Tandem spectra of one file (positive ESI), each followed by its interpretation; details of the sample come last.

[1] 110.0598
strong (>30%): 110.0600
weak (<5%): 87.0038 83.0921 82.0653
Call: C6H8NO+; most likely C6H7NO as [M+H]+. No structure assigned. Elutes at 266 s.

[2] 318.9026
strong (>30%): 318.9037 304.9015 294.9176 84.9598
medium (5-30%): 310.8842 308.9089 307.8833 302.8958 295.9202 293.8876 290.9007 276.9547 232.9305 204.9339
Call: Reads as inorganic or metal-containing ion. Elutes at 25 s.

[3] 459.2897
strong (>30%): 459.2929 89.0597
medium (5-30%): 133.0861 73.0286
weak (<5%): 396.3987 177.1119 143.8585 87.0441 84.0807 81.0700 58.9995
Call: Fragments with one fitting formula: 133.0861 C6H13O3+, 89.0597 C4H9O2+, 81.0700 C6H9+, 73.0286 C3H5O2+. Elutes at 148 s.

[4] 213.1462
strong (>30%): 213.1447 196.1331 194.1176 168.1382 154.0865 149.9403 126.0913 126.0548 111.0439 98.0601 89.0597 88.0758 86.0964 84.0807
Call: Fragments with one fitting formula: 168.1382 C10H18NO+, 154.0865 C8H12NO2+, 89.0597 C4H9O2+. Elutes at 135 s.

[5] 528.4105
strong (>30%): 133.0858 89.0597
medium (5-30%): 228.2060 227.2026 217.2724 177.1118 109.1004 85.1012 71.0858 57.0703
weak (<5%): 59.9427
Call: Tentatively CCCCCCCCCCOCCOCCOCCOCCOCCOCCOCCOCCO or a related isomer (C26H54O9, [M+NH4]+). Likely class: Organooxygen compounds. Elutes at 152 s.
Ranked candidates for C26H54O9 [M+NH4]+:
- CCCCCCCCCCOCCOCCOCCOCCOCCOCCOCCOCCO 0.69
- none of these 0.31
Peak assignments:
- m/z 57.0703 C4H9+
- m/z 71.0858 C5H11+
- m/z 85.1012 C6H13+
- m/z 89.0597 C4H9O2+
- m/z 109.1004 C8H13+
- m/z 133.0858 C6H13O3+
- m/z 177.1118 C8H17O4+

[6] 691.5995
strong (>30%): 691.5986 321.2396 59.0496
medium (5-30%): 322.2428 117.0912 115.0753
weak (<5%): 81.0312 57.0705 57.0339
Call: Best ion formula, uncertain: C45H80NaO3+. Elutes at 311 s.
Ranked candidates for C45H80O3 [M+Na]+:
- CCCCCCC(O)CC=CCCCCCCCC(=O)OC1CCC2(C)C(CCC3C2CCC2(C)C(C(C)CCCC(C)C)CCC32)C1 (in silico) 0.13
- none of these 0.87
Peak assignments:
- m/z 59.0496 C3H7O+
- m/z 115.0753 C6H11O2+
- m/z 117.0912 C6H13O2+
- m/z 321.2396 C18H34NaO3+
- m/z 691.5986 C45H80NaO3+ (precursor)

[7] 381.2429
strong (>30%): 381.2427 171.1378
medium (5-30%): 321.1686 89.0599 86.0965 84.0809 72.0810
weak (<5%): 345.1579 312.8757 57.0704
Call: Fragments with one fitting formula: 89.0599 C4H9O2+, 86.0965 C5H12N+, 84.0809 C5H10N+, 72.0810 C4H10N+. Elutes at 141 s.

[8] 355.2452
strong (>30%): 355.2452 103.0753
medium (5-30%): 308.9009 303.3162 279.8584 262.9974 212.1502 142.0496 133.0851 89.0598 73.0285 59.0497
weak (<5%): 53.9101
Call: Fragments with one fitting formula: 142.0496 C6H8NO3+, 103.0753 C5H11O2+, 89.0598 C4H9O2+, 73.0285 C3H5O2+, 59.0497 C3H7O+. Elutes at 157 s.

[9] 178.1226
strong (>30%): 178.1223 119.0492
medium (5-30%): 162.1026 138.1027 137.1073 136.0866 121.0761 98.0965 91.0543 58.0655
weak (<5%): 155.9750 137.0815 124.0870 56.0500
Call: Ion formula C11H16NO+; adduct and structure open. Elutes at 358 s.

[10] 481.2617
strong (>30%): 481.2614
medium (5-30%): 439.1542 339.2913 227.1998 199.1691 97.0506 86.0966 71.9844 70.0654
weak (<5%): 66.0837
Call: Fragments with one fitting formula: 97.0506 C3H5N4+, 86.0966 C5H12N+, 70.0654 C4H8N+. Elutes at 138 s.

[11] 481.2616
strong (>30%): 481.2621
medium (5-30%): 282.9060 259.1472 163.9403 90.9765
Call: Ion formula C20H42NaO11+; adduct and structure open. This ion alone may not settle the call. Elutes at 49 s.

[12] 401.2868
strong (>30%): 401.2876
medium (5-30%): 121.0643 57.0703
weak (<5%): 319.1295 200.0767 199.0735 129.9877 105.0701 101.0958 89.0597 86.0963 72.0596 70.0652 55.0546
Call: Fragments with one fitting formula: 105.0701 C8H9+, 89.0597 C4H9O2+, 86.0963 C5H12N+, 70.0652 C4H8N+, 57.0703 C4H9+, 55.0546 C4H7+. Elutes at 153 s.

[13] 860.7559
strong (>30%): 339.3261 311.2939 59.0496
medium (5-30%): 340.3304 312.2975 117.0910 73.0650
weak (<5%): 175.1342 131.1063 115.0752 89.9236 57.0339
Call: Fragments with one fitting formula: 117.0910 C6H13O2+, 73.0650 C4H9O+, 59.0496 C3H7O+. Elutes at 170 s.

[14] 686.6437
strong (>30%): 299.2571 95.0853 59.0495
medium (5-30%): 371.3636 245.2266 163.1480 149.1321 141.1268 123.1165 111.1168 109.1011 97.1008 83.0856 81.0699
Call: C45H84NO3+; most likely C45H80O3 as [M+NH4]+. No structure assigned. Elutes at 300 s.
Peak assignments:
- m/z 59.0495 C3H7O+
- m/z 81.0699 C6H9+
- m/z 83.0856 C6H11+
- m/z 95.0853 C7H11+
- m/z 97.1008 C7H13+
- m/z 109.1011 C8H13+
- m/z 111.1168 C8H15+
- m/z 123.1165 C9H15+
- m/z 141.1268 C9H17O+
- m/z 149.1321 C11H17+
- m/z 163.1480 C12H19+
- m/z 245.2266 C18H29+
- m/z 299.2571 C18H35O3+

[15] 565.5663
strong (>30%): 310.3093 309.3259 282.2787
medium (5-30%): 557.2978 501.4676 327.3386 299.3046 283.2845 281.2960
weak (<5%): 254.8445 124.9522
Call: Tentatively N-[2-(hexadecanoylamino)ethyl]octadecanamide, CCCCCCCCCCCCCCCCCC(=O)NCCNC(=O)CCCCCCCCCCCCCCC or a related isomer (C36H72N2O2, [M+H]+). Likely class: Fatty Acyls. Elutes at 202 s.
Ranked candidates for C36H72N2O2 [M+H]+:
- N-[2-(hexadecanoylamino)ethyl]octadecanamide, CCCCCCCCCCCCCCCCCC(=O)NCCNC(=O)CCCCCCCCCCCCCCC 0.65
- none of these 0.35
Peak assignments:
- m/z 281.2960 C18H37N2+
- m/z 282.2787 C18H36NO+
- m/z 299.3046 C18H39N2O+
- m/z 309.3259 C20H41N2+
- m/z 310.3093 C20H40NO+
- m/z 327.3386 C20H43N2O+

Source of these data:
Instrument: Q Exactive
Study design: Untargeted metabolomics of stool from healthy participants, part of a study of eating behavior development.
Run type: blank
Method: C18 RP-UHPLC, Q Exactive, positive mode
Study: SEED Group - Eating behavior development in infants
